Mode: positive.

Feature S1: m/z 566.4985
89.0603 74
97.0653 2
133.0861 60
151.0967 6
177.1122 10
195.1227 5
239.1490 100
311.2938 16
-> By mass alone: 151.0967 C6H15O4+, 133.0861 C6H13O3+, 89.0603 C4H9O2+. Commonly read as 133.0861 (polyethylene glycol unit), 89.0603 (polyethylene glycol unit), though other structures fit. Retention time: 718 s.

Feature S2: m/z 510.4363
83.0862 4 C6H11+
85.1018 17 C6H13+
87.0448 3
89.0603 100
97.1017 6 C7H13+
111.1173 3
117.0912 3
133.0861 56
177.1123 17
195.1227 3
239.1492 3
283.1751 21 C12H27O7+
299.2947 5
493.4102 21 C27H57O7+
-> Tentatively CCCCCCCCCCCCCCCOCCOCCOCCOCCOCCOCCO or a related isomer (C27H56O7, [M+NH4]+). Likely class: Organooxygen compounds. Retention time: 695 s.
Candidates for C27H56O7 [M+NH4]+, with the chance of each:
- CCCCCCCCCCCCCCCOCCOCCOCCOCCOCCOCCO (51%)
- something else (49%)

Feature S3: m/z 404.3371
83.0496 4 C5H7O+
95.0861 4 C7H11+
101.0602 35 C5H9O2+
111.0444 51 C6H7O2+
111.1172 11 C8H15+
113.0603 5 C6H9O2+
123.0808 5 C8H11O+
129.0548 76 C6H9O3+
147.0653 89 C6H11O4+
171.1380 100 C10H19O2+
172.1414 82
241.1803 5
259.1905 11 C14H27O4+
369.3015 7 C22H41O4+
-> Best ion formula, uncertain: C22H46NO5+. Likely class: Fatty Acyls. Retention time: 667 s.

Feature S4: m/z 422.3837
83.0862 3
85.1018 17 C6H13+
89.0603 100
97.1018 4
99.1175 2
107.0707 8 C4H11O3+
111.1170 2
133.0861 44
151.0966 7 C6H15O4+
177.1123 11
195.1228 41 C8H19O5+
299.2936 2
383.4075 2
405.3576 38 C23H49O5+
-> Tentatively 2-[2-[2-(2-pentadecoxyethoxy)ethoxy]ethoxy]ethanol, CCCCCCCCCCCCCCCOCCOCCOCCOCCO or a related isomer (C23H48O5, [M+NH4]+). Retention time: 696 s.
Candidates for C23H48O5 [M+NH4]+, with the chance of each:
- 2-[2-[2-(2-pentadecoxyethoxy)ethoxy]ethoxy]ethanol, CCCCCCCCCCCCCCCOCCOCCOCCOCCO (52%)
- something else (48%)

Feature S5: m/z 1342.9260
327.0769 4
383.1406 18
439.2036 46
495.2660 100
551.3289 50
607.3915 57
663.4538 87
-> Ion formula C84H130NO8P2+; adduct and structure open. This ion alone may not settle the call. Much of the strong signal is not assigned to this ion. Retention time: 690 s.

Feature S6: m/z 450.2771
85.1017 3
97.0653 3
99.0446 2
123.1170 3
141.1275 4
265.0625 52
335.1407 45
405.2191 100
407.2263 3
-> Losses from the precursor: C2H7N to 405.2191. Formula candidates: C25H41NO4P+ 0.23. Retention time: 670 s.

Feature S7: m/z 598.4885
83.0863 5 C6H11+
85.1018 17 C6H13+
87.0446 6 C4H7O2+
89.0603 100
95.0860 3
97.1017 7 C7H13+
111.1171 4
117.0913 6 C6H13O2+
133.0861 57
177.1122 21
299.2940 7
343.3215 4
371.2271 7
581.4637 10 C31H65O9+
-> Tentatively CCCCCCCCCCCCCCCOCCOCCOCCOCCOCCOCCOCCOCCO or a related isomer (C31H64O9, [M+NH4]+). Likely class: Organooxygen compounds. Retention time: 694 s.
Candidates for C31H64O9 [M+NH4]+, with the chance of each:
- CCCCCCCCCCCCCCCOCCOCCOCCOCCOCCOCCOCCOCCO (68%)
- something else (32%)

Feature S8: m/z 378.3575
85.1017 17 C6H13+
89.0603 100
95.0860 3
97.0656 8 C6H9O+
99.0449 3
101.0606 3
107.0710 8 C4H11O3+
113.0606 4
115.0760 4
117.0912 3
123.0811 3
133.0862 32
151.0967 80 C6H15O4+
361.3314 26 C21H45O4+
-> Tentatively 2-[2-(2-pentadecoxyethoxy)ethoxy]ethanol, CCCCCCCCCCCCCCCOCCOCCOCCO or a related isomer (C21H44O4, [M+NH4]+). Likely class: Organooxygen compounds. Retention time: 699 s.
Candidates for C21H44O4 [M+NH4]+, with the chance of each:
- 2-[2-(2-pentadecoxyethoxy)ethoxy]ethanol, CCCCCCCCCCCCCCCOCCOCCOCCO (65%)
- something else (35%)

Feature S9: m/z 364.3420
83.0862 3
85.1018 16 C6H13+
89.0603 100
97.1017 3
107.0706 6 C4H11O3+
133.0861 29
151.0966 73 C6H15O4+
285.2787 2
347.3156 24 C20H43O4+
-> Tentatively 2-[2-(2-tetradecoxyethoxy)ethoxy]ethanol, CCCCCCCCCCCCCCOCCOCCOCCO or a related isomer (C20H42O4, [M+NH4]+). Likely class: Organooxygen compounds. Retention time: 683 s.
Candidates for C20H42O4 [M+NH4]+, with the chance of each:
- 2-[2-(2-tetradecoxyethoxy)ethoxy]ethanol, CCCCCCCCCCCCCCOCCOCCOCCO (61%)
- something else (39%)

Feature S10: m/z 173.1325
91.0297 6
91.0547 8 C7H7+
93.0704 3 C7H9+
105.0451 4
105.0703 6 C8H9+
117.0702 8 C9H9+
119.0858 3 C9H11+
131.0857 53 C10H11+
132.0558 16
133.0636 3
145.1012 11 C11H13+
146.0713 7
150.0662 5
173.1325 100 C13H17+ (precursor)
-> Best ion formula, uncertain: C13H17+. Retention time: 687 s.

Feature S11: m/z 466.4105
83.0862 4
85.0766 5
85.1018 16 C6H13+
89.0603 100
97.1017 5 C7H13+
107.0706 3
111.1173 2
133.0861 56
151.0966 5 C6H15O4+
177.1122 12
195.1228 4
239.1489 27 C10H23O6+
299.2946 4
449.3839 27 C25H53O6+
-> Tentatively CCCCCCCCCCCCCCCOCCOCCOCCOCCOCCO or a related isomer (C25H52O6, [M+NH4]+). Likely class: Organooxygen compounds. Retention time: 695 s.
Candidates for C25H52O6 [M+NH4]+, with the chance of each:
- CCCCCCCCCCCCCCCOCCOCCOCCOCCOCCO (54%)
- something else (46%)

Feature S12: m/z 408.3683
83.0861 3
85.1017 16 C6H13+
89.0602 100
97.1016 3
107.0706 7 C4H11O3+
111.1171 2
133.0860 44
151.0965 7 C6H15O4+
177.1121 11
195.1227 39 C8H19O5+
285.2787 4
391.3417 46 C22H47O5+
-> Tentatively 2-[2-[2-(2-tetradecoxyethoxy)ethoxy]ethoxy]ethanol, CCCCCCCCCCCCCCOCCOCCOCCOCCO or a related isomer (C22H46O5, [M+NH4]+). Likely class: Organooxygen compounds. Retention time: 681 s.
Candidates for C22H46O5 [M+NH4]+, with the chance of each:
- 2-[2-[2-(2-tetradecoxyethoxy)ethoxy]ethoxy]ethanol, CCCCCCCCCCCCCCOCCOCCOCCOCCO (69%)
- something else (31%)

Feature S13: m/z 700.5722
81.0705 31 C6H9+
83.0861 36 C6H11+
95.0860 46 C7H11+
97.1017 45 C7H13+
109.1016 34 C8H13+
125.0964 37 C8H13O+
189.1122 36 C9H17O4+
213.1122 54 C11H17O4+
227.1278 100 C12H19O4+
427.3055 52 C24H43O6+
455.3362 53
483.3685 35 C28H51O6+
495.4406 35 C31H59O4+
665.5349 56 C40H73O7+
-> Best ion formula, uncertain: C40H78NO8+. Retention time: 679 s.

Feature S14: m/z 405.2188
87.0446 2
149.0235 2
167.0856 3
265.0624 100 C13H14O4P+
335.1406 61 C18H24O4P+
405.2191 61 C23H34O4P+ (precursor)
-> Likely formula C23H33O4P ([M+H]+, ion C23H34O4P+). Likely class: Organic phosphoric acids and derivatives. Retention time: 671 s.
Candidates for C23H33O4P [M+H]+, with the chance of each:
- CCC(C)(C)c1ccc(OP(=O)(OC)Oc2ccc(C(C)(C)CC)cc2)cc1 (in silico) (18%)
- something else (82%)

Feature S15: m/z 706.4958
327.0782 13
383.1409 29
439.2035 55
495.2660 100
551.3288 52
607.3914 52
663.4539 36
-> Formula candidates: C44H69NO4P+ 0.14. Retention time: 686 s.

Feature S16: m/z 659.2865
83.0862 5 C6H11+
85.1018 16 C6H13+
87.0446 9 C4H7O2+
89.0603 100
90.0636 13
95.0861 5 C7H11+
97.1017 5 C7H13+
117.0911 8 C6H13O2+
133.0861 55
134.0895 12
177.1126 16
178.1155 8
642.4910 7
659.2852 19 C33H50NaO8P2+ (precursor)
-> Tentatively CC(C)(C)c1ccc(OP2(=O)OCC3(CO2)COP(=O)(Oc2ccc(C(C)(C)C)cc2C(C)(C)C)OC3)c(C(C)(C)C)c1 (C33H50O8P2, [M+Na]+). This ion alone may not settle the call. Retention time: 663 s.

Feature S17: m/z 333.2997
83.0863 3
85.1018 22 C6H13+
89.0603 100
95.0861 3
97.1018 3
107.0706 5 C4H11O3+
109.1015 3
123.0806 3
130.0865 2
133.0861 19
151.0966 37 C6H15O4+
-> Tentatively 2-[2-(2-tridecoxyethoxy)ethoxy]ethanol, CCCCCCCCCCCCCOCCOCCOCCO or a related isomer (C19H40O4, [M+H]+). Likely class: Organooxygen compounds. Retention time: 669 s.
Candidates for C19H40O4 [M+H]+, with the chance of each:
- 2-[2-(2-tridecoxyethoxy)ethoxy]ethanol, CCCCCCCCCCCCCOCCOCCOCCO (61%)
- 2-[2-[2-(11-methyldodecoxy)ethoxy]ethoxy]ethanol, CC(C)CCCCCCCCCCOCCOCCOCCO (4%)
- something else (35%)

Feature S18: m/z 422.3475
85.1018 6 C6H13+
87.0447 100 C4H7O2+
89.0603 15
97.0653 3
103.0394 11 C4H7O3+
103.0758 4 C5H11O2+
133.0860 4
147.1015 4 C7H15O3+
149.0233 4
163.0966 9 C7H15O4+
195.1227 5 C8H19O5+
265.0623 7
335.1405 5
405.2190 9
-> Likely formula C22H44O6 ([M+NH4]+, ion C22H48NO6+). Retention time: 673 s.
Candidates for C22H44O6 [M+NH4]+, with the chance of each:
- 2-[2-[2-(2-dodecoxyethoxy)ethoxy]ethoxy]ethyl acetate, CCCCCCCCCCCCOCCOCCOCCOCCOC(C)=O (23%)
- methyl 3-[2-[2-(2-dodecoxyethoxy)ethoxy]ethoxy]propanoate, CCCCCCCCCCCCOCCOCCOCCOCCC(=O)OC (14%)
- something else (63%)

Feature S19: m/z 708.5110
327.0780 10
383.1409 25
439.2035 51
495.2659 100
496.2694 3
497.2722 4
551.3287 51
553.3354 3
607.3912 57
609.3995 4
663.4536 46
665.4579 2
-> Losses from the precursor: C2H7N to 663.4536. Formula candidates: C44H71NO4P+ 0.14. Retention time: 692 s.

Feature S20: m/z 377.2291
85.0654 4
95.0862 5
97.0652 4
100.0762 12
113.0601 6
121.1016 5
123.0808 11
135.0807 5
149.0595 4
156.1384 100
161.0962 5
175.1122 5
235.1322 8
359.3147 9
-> By mass alone: 161.0962 C11H13O+, 156.1384 C9H18NO+, 135.0807 C9H11O+, 123.0808 C8H11O+, 121.1016 C9H13+, 113.0601 C6H9O2+, 100.0762 C5H10NO+, 95.0862 C7H11+. Retention time: 674 s.

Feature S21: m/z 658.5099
83.0864 6 C6H11+
85.1018 19 C6H13+
87.0447 11 C4H7O2+
89.0603 100 C4H9O2+
93.0703 5 C7H9+
95.0860 7 C7H11+
97.1018 5 C7H13+
109.1014 6 C8H13+
117.0915 8 C6H13O2+
131.0704 5 C6H11O3+
133.0861 58 C6H13O3+
177.1123 21 C8H17O4+
177.1278 5 C12H17O+
641.4853 6 C33H69O11+
-> Tentatively C13-Alcohol-10-ethoxylate, CCCCCCCCCCCCCOCCOCCOCCOCCOCCOCCOCCOCCOCCOCCO or a related isomer (C33H68O11, [M+NH4]+). Likely class: Organooxygen compounds. Retention time: 664 s.
Candidates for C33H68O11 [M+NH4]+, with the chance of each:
- C13-Alcohol-10-ethoxylate, CCCCCCCCCCCCCOCCOCCOCCOCCOCCOCCOCCOCCOCCOCCO (41%)
- CC(C)CCCCCCCCCCOCCOCCOCCOCCOCCOCCOCCOCCOCCOCCO (5%)
- something else (54%)

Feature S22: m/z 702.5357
83.0861 4 C6H11+
85.1018 17 C6H13+
87.0447 10 C4H7O2+
89.0603 100 C4H9O2+
95.0860 3
97.1016 4 C7H13+
117.0913 10 C6H13O2+
133.0861 56 C6H13O3+
177.1124 19 C8H17O4+
271.2629 5 C17H35O2+
315.2905 3
661.2921 12
685.5071 4
702.5355 4 C35H76NO12+ (precursor)
-> Likely formula C35H72O12 ([M+NH4]+, ion C35H76NO12+). Retention time: 662 s.
Candidates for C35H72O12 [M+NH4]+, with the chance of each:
- CCCCCCCCCCCCCOCCOCCOCCOCCOCCOCCOCCOCCOCCOCCOCCO (47%)
- CC(C)CCCCCCCCCCOCCOCCOCCOCCOCCOCCOCCOCCOCCOCCOCCO (4%)
- something else (49%)

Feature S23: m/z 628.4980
81.0706 11 C6H9+
83.0861 11 C6H11+
85.1018 19 C6H13+
87.0447 11 C4H7O2+
89.0603 100 C4H9O2+
95.0862 16 C7H11+
97.1016 12 C7H13+
109.1015 11 C8H13+
128.0822 16
128.1186 10
133.0861 71 C6H13O3+
177.1124 20 C8H17O4+
509.4561 14
611.4755 9 C32H67O10+
-> Likely formula C32H66O10 ([M+NH4]+, ion C32H70NO10+). A better scan would help confirm this. Retention time: 679 s.
Candidates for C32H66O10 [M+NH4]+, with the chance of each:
- CCCCCCCCCCCCCCOCCOCCOCCOCCOCCOCCOCCOCCOCCO (45%)
- something else (55%)

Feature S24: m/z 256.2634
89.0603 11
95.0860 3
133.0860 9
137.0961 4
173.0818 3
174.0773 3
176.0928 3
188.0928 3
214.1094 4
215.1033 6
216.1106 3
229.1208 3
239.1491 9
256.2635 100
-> Best ion formula, uncertain: C16H34NO+. The call may need more than this one scan. Retention time: 678 s.

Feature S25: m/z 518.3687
81.0705 7 C6H9+
83.0861 10 C6H11+
95.0860 10 C7H11+
97.1017 11 C7H13+
109.1016 7 C8H13+
125.0964 11 C8H13O+
159.0653 100 C7H11O4+
189.1125 10 C9H17O4+
227.1277 26 C12H19O4+
245.1383 12 C12H21O5+
265.2527 6 C18H33O+
313.2733 15
381.3000 52 C23H41O4+
483.3687 25
-> Tentatively 2,3-diacetyloxypropyl 12-acetyloxyoctadecanoate, CCCCCCC(CCCCCCCCCCC(=O)OCC(COC(C)=O)OC(C)=O)OC(C)=O or a related isomer (C27H48O8, [M+NH4]+). Retention time: 686 s.
Candidates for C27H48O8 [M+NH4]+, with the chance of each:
- 2,3-diacetyloxypropyl 12-acetyloxyoctadecanoate, CCCCCCC(CCCCCCCCCCC(=O)OCC(COC(C)=O)OC(C)=O)OC(C)=O (23%)
- 2,3-diacetyloxypropyl 9-acetyloxyoctadecanoate, CCCCCCCCCC(CCCCCCCC(=O)OCC(COC(C)=O)OC(C)=O)OC(C)=O (8%)
- 2,3-diacetyloxypropyl 10-acetyloxyoctadecanoate, CCCCCCCCC(CCCCCCCCC(=O)OCC(COC(C)=O)OC(C)=O)OC(C)=O (8%)
- 1,3-diacetyloxypropan-2-yl 10-acetyloxyoctadecanoate, CCCCCCCCC(CCCCCCCCC(=O)OC(COC(C)=O)COC(C)=O)OC(C)=O (6%)
- 1,3-diacetyloxypropan-2-yl 9-acetyloxyoctadecanoate, CCCCCCCCCC(CCCCCCCC(=O)OC(COC(C)=O)COC(C)=O)OC(C)=O (5%)
- something else (50%)

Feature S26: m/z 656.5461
81.0705 76 C6H9+
85.1018 24 C6H13+
95.0861 93 C7H11+
97.1017 18 C7H13+
109.1016 43 C8H13+
123.1171 18 C9H15+
383.2794 48 C22H39O5+
397.2951 71 C23H41O5+
411.3107 100 C24H43O5+
425.3261 45 C25H45O5+
439.3420 49 C26H47O5+
481.4255 37 C30H57O4+
495.4412 41 C31H59O4+
509.4570 64 C32H61O4+
-> Best ion formula, uncertain: C38H74NO7+. Retention time: 674 s.

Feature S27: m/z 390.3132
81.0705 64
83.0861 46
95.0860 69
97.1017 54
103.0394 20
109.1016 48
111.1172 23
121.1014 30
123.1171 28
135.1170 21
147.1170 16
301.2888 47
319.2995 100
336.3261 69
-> By mass alone: 147.1170 C11H15+, 135.1170 C10H15+, 123.1171 C9H15+, 121.1014 C9H13+, 111.1172 C8H15+, 109.1016 C8H13+, 103.0394 C4H7O3+, 97.1017 C7H13+, 95.0860 C7H11+, 83.0861 C6H11+, 81.0705 C6H9+. Retention time: 667 s.

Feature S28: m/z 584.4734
83.0861 5 C6H11+
85.1018 17 C6H13+
87.0446 5 C4H7O2+
89.0603 100 C4H9O2+
97.1017 6 C7H13+
111.1171 3
117.0912 6 C6H13O2+
133.0860 56 C6H13O3+
175.0155 4
177.1122 18 C8H17O4+
285.2787 8 C18H37O2+
329.3051 4
371.2276 6 C16H35O9+
567.4466 11 C30H63O9+
-> Tentatively CCCCCCCCCCCCCCOCCOCCOCCOCCOCCOCCOCCOCCO or a related isomer (C30H62O9, [M+NH4]+). Likely class: Organooxygen compounds. Retention time: 678 s.
Candidates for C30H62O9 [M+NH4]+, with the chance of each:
- CCCCCCCCCCCCCCOCCOCCOCCOCCOCCOCCOCCOCCO (65%)
- something else (35%)

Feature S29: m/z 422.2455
149.0233 3
171.1379 3
172.1412 2
265.0623 71 C13H14O4P+
335.1405 54 C18H24O4P+
405.2189 100 C23H34O4P+
-> Best ion formula, uncertain: C23H37NO4P+. This ion alone may not settle the call. Retention time: 670 s.

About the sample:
Organism: Pseudo-nitzschia delicatissima
MS platform: Q Exactive
Sample: material: cell extract; extract: 20% methanol; method: Q Exactive, positive mode, top5 DDA
Title: Pseudonitzschia Cell Extracts 191228
